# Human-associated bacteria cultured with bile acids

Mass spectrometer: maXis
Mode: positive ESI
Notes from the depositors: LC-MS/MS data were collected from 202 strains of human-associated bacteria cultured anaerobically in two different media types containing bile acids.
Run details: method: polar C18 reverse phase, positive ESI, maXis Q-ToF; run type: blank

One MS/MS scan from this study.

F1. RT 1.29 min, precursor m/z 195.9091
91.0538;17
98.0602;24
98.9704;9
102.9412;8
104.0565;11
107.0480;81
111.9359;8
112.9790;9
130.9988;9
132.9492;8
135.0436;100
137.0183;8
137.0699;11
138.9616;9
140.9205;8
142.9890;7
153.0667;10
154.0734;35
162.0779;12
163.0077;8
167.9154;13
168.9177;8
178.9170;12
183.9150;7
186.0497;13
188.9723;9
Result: Formula: undetermined. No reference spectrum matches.
